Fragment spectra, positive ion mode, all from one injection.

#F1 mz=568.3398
60.0812|3, 86.0965|19 (C5H12N+), 93.0708|1, 104.1070|100 (C5H14NO+), 105.1104|4, 125.0002|4, 146.9819|9, 184.0507|2, 184.0735|56 (C5H15NO4P+), 385.2812|2, 509.2646|16 (C27H42O7P+), 510.2681|5, 552.3559|2, 568.3379|4 (C30H51NO7P+ (precursor))
Tentatively the lipid LPC 22:6 (C30H50NO7P, [M+H]+). Confidence 0.54. It comes off at 3.8 min.

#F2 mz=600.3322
60.0813|5 (C3H10N+), 70.0654|12 (C4H8N+), 72.0818|3, 86.0965|28 (C5H12N+), 91.0552|3, 104.1071|51 (C5H14NO+), 110.0715|5, 120.0824|9, 125.0001|5 (C2H6O4P+), 129.1039|3, 143.0839|6, 184.0513|4, 184.0736|100 (C5H15NO4P+), 185.0793|5
Likely formula C30H50NO9P ([M+H]+, ion C30H51NO9P+). Likely class: Glycerophospholipids. Confidence 0.71. It comes off at 2.6 min.

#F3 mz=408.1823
70.0654|16 (C4H8N+), 72.0811|23 (C4H10N+), 74.0603|20 (C3H8NO+), 83.0857|24 (C6H11+), 84.0445|26 (C4H6NO+), 84.0817|19 (C5H10N+), 86.0973|29 (C5H12N+), 116.0178|16, 129.1024|29 (C6H13N2O+), 144.0118|21 (C5H6NO2S+), 159.0841|32 (C8H15OS+), 162.0219|100 (C5H8NO3S+), 262.1102|35 (C11H20NO4S+), 279.1377|17 (C11H23N2O4S+)
Likely formula C16H29N3O7S ([M+H]+, ion C16H30N3O7S+). Confidence 0.72. It comes off at 1.7 min.

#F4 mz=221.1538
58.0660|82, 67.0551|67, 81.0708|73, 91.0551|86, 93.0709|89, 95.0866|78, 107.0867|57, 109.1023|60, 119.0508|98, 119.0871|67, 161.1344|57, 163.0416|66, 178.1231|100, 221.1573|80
Fragments with one fitting formula: 109.1023 C8H13+, 107.0867 C8H11+, 95.0866 C7H11+, 93.0709 C7H9+, 91.0551 C7H7+, 81.0708 C6H9+, 67.0551 C5H7+, 58.0660 C3H8N+. Commonly read as 91.0551 (benzyl or tropylium), though other structures fit. It comes off at 2.8 min.

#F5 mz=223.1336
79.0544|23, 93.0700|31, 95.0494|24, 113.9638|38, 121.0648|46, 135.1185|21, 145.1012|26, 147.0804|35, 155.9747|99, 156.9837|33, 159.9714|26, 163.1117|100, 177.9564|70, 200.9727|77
Ion formula C13H19O3+; adduct and structure open. This scan alone may not settle the call. Some main peaks are unassigned, so the spectrum may be mixed. It comes off at 2.6 min.

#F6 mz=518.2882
62.0605|100 (C2H8NO+), 81.0699|42 (C6H9+), 91.0551|40 (C7H7+), 93.0699|38 (C7H9+), 104.1070|47 (C5H14NO+), 117.0701|49 (C9H9+), 129.0547|44 (C6H9O3+), 131.0873|62, 184.0735|81 (C5H15NO4P+), 201.1641|39 (C15H21+), 267.2108|56 (C20H27+), 285.2207|58 (C20H29O+), 359.2578|83 (C23H35O3+), 360.2611|41
Tentative composition C25H45NO8P+. This ion alone may not settle the call. Confidence 0.87. It comes off at 2.9 min.

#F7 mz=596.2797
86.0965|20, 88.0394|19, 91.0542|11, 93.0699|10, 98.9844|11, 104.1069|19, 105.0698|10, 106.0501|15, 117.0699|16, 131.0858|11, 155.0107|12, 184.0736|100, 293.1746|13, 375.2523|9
Fragments with one fitting formula: 131.0858 C10H11+, 117.0699 C9H9+, 106.0501 C3H8NO3+, 105.0698 C8H9+, 104.1069 C5H14NO+, 93.0699 C7H9+, 91.0542 C7H7+, 88.0394 C3H6NO2+, 86.0965 C5H12N+. Commonly read as 104.1069 (choline), though other structures fit. It comes off at 2.3 min.

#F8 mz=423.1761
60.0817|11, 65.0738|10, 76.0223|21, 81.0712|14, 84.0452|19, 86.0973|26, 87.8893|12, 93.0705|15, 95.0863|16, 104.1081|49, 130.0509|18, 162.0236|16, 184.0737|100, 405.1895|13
Fragments with one fitting formula: 104.1081 C5H14NO+, 95.0863 C7H11+, 93.0705 C7H9+, 86.0973 C5H12N+, 84.0452 C4H6NO+, 60.0817 C3H10N+. Commonly read as 104.1081 (choline), 84.0452 (glutamate or glutamine fragment), though other structures fit. It comes off at 2.3 min.

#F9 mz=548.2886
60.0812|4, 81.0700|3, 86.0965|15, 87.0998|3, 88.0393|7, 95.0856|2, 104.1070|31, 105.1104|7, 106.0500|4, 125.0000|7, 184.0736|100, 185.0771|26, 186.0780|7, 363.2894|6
Fragments with one fitting formula: 104.1070 C5H14NO+, 88.0393 C3H6NO2+, 86.0965 C5H12N+. Commonly read as 104.1070 (choline), though other structures fit. It comes off at 3.7 min.

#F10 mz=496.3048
55.0550|5 (C4H7+), 62.0605|20 (C2H8NO+), 67.0551|9 (C5H7+), 81.0700|17 (C6H9+), 83.0863|11 (C6H11+), 95.0864|13 (C7H11+), 104.1076|5 (C5H14NO+), 109.1025|9, 140.0693|5, 184.0761|10 (C12H10NO+), 245.2295|4, 263.2397|5, 337.2733|100 (C21H37O3+), 338.2775|27
Likely formula C23H46NO8P ([M+H]+, ion C23H47NO8P+). Likely class: Glycerophospholipids. Confidence 0.87. It comes off at 2.9 min.
Structure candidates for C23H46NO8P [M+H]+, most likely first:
- 0.05 CCCCCCCCC=CCCCCCCCC(=O)C(OP(=O)(O)OCCN)C(CO)OO
- 0.95 not listed

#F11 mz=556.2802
86.0965|17 (C5H12N+), 87.1005|2, 104.1071|100 (C5H14NO+), 105.1051|1, 105.1117|5, 184.0751|2, 485.3148|1, 497.2093|10 (C23H39KO7P+), 498.2174|2
Likely the lipid LPC 18:3 (C26H48NO7P, [M+K]+). Confidence 0.73. It comes off at 3.3 min.

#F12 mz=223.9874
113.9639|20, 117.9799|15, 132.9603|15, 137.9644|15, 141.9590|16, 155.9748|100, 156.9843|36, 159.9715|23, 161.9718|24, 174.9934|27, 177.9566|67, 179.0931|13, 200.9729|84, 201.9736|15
Likely inorganic or metal-containing ion. Confidence 0.80. It comes off at 6.0 min.

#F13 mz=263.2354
57.0707|13 (C4H9+), 67.0547|24 (C5H7+), 81.0700|53 (C6H9+), 93.0709|15 (C7H9+), 95.0854|55 (C7H11+), 109.1012|36 (C8H13+), 121.1013|22 (C9H13+), 123.1181|17 (C9H15+), 133.1028|12, 135.1170|21 (C10H15+), 149.1327|20 (C11H17+), 163.1503|14, 245.2266|35 (C18H29+), 263.2365|100 (C18H31O+ (precursor))
Ion formula C18H31O+; adduct and structure open. Likely class: Fatty Acyls. Confidence 1.00. It comes off at 3.9 min.

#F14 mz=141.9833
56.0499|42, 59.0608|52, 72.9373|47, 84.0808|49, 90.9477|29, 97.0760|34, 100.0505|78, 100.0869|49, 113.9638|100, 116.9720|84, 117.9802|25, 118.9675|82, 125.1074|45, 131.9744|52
Not annotated. It comes off at 6.9 min.

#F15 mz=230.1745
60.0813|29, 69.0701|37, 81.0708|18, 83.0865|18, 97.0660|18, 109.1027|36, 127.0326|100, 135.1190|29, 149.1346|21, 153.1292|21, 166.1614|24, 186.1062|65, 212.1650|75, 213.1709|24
Ion formula C12H24NO3+; adduct and structure open. It comes off at 2.4 min.

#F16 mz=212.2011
55.0547|16 (C4H7+), 60.0448|34 (C2H6NO+), 68.0497|12 (C4H6N+), 69.0701|20 (C5H9+), 83.0856|50 (C6H11+), 97.1012|51 (C7H13+), 132.0557|30, 146.0730|14, 153.1637|17 (C11H21+), 170.1903|72 (C11H24N+), 172.0746|13, 173.0822|36, 190.0036|89, 212.2009|100 (C13H26NO+ (precursor))
Ion formula C13H26NO+; adduct and structure open. Confidence 0.99. It comes off at 7.7 min.

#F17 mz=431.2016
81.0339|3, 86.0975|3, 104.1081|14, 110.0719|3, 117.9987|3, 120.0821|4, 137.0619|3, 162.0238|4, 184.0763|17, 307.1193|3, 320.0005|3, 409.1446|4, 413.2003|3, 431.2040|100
Fragments with one fitting formula: 104.1081 C5H14NO+, 86.0975 C5H12N+. Commonly read as 104.1081 (choline), though other structures fit. It comes off at 2.4 min.

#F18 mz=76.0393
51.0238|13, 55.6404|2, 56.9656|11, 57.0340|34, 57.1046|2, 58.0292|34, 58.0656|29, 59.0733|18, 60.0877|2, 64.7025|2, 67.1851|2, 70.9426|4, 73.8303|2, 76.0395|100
Ion formula C2H6NO2+; adduct and structure open. Possibly formed in the source. It comes off at 0.6 min.

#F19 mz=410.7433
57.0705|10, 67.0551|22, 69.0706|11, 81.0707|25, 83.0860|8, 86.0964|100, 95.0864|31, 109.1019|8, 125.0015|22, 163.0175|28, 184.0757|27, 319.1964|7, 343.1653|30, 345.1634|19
Fragments with one fitting formula: 109.1019 C8H13+, 95.0864 C7H11+, 86.0964 C5H12N+, 83.0860 C6H11+, 81.0707 C6H9+, 69.0706 C5H9+, 67.0551 C5H7+, 57.0705 C4H9+. It comes off at 4.8 min.

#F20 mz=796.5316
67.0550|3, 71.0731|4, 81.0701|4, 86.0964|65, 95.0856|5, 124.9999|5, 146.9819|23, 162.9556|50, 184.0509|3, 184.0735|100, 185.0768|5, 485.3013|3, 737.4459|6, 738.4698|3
Fragments with one fitting formula: 95.0856 C7H11+, 86.0964 C5H12N+. It comes off at 5.1 min.

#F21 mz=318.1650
80.9479|14, 86.0964|100 (C5H12N+), 87.0997|7, 90.0558|5 (C3H8NO2+), 112.8970|9, 140.0684|14, 157.1360|4, 183.1130|14 (C9H15N2O2+), 187.0714|5 (C7H11N2O4+), 201.1238|18 (C9H17N2O3+), 203.0528|15 (C6H9N3O5+•), 205.0820|15 (C7H13N2O5+), 229.1180|25 (C10H17N2O4+), 230.1251|4
[M+H]+ of C13H23N3O6; a weak lead is Ile-Asp-Ala, CCC(C)C(N)C(=O)NC(CC(=O)O)C(=O)NC(C)C(=O)O or something close to it. Likely class: Polypeptides. Confidence 0.52. It comes off at 0.7 min.
Structure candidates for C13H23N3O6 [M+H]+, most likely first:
- 0.43 Ile-Asp-Ala, CCC(C)C(N)C(=O)NC(CC(=O)O)C(=O)NC(C)C(=O)O
- 0.09 Leu-Asp-Ala, CC(C)CC(N)C(=O)NC(CC(=O)O)C(=O)NC(C)C(=O)O
- 0.48 not listed

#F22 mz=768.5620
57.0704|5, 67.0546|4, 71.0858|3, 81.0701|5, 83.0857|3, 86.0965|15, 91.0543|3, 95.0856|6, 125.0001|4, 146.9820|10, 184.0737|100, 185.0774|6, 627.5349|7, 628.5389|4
Fragments with one fitting formula: 95.0856 C7H11+, 86.0965 C5H12N+, 81.0701 C6H9+. It comes off at 5.6 min.

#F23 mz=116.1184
56.0499|24 (C3H6N+), 58.0655|25 (C3H8N+), 59.0370|22, 59.0608|16 (C2H7N2+), 60.0448|19, 70.0654|84 (C4H8N+), 71.0605|19 (C3H7N2+), 72.0810|100 (C4H10N+), 73.0762|41 (C3H9N2+), 74.0602|17, 75.0555|40, 77.0136|28, 78.0107|41, 116.1184|20 (C5H14N3+ (precursor))
Likely formula C5H13N3 ([M+H]+, ion C5H14N3+). Confidence 0.87. It comes off at 6.8 min.
Structure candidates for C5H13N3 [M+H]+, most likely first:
- 0.32 1-Amino-4-methylpiperazine, CN1CCN(N)CC1
- 0.24 1,3,6-triazocane, C1CNCNCCN1
- 0.05 1,2,5-triazocane, C1CNCCNNC1
- 0.39 not listed

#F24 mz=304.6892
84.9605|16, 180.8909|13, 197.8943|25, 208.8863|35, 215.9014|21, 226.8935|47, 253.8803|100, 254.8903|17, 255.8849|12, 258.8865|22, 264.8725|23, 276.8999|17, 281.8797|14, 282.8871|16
Likely inorganic or metal-containing ion. Confidence 0.80. It comes off at 7.9 min.

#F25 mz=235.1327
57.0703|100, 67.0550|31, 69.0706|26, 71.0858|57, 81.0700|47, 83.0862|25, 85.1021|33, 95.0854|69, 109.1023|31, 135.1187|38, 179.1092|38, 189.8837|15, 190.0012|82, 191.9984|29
Fragments with one fitting formula: 109.1023 C8H13+, 95.0854 C7H11+, 85.1021 C6H13+, 83.0862 C6H11+, 81.0700 C6H9+, 71.0858 C5H11+, 69.0706 C5H9+, 67.0550 C5H7+, 57.0703 C4H9+. It comes off at 5.1 min.

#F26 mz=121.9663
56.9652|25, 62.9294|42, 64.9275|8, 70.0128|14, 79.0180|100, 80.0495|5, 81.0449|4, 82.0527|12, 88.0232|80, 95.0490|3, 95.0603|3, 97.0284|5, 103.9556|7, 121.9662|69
No annotation. It comes off at 5.0 min.

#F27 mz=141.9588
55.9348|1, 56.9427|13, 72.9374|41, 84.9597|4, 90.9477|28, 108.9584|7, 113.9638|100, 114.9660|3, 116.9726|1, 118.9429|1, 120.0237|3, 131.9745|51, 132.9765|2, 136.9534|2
Likely inorganic or metal-containing ion. Confidence 0.80. It comes off at 9.0 min.

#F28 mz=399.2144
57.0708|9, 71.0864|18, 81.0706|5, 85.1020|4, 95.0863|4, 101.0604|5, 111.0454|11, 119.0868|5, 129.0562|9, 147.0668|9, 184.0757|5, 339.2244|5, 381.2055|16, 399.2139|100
Neutral losses: H2O to 381.2055. Fragments with one fitting formula: 101.0604 C5H9O2+, 95.0863 C7H11+, 85.1020 C6H13+, 81.0706 C6H9+, 71.0864 C5H11+, 57.0708 C4H9+. It comes off at 2.9 min.

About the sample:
Organism or sample type: Mus musculus
MS platform: Q-Exactive
Preparation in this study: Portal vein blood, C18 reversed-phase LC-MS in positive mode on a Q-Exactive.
Medium: high-fat diet
Time: 4 weeks
Material: portal vein blood
Genotype: LDLR knockout
Treatment: intermittent hypoxia (IHH)
Latitude and longitude as deposited: 32.84 N, 117.26 W
Method: C18 reversed-phase, positive mode, Q-Exactive
Project: Mouse Blood Metabolites
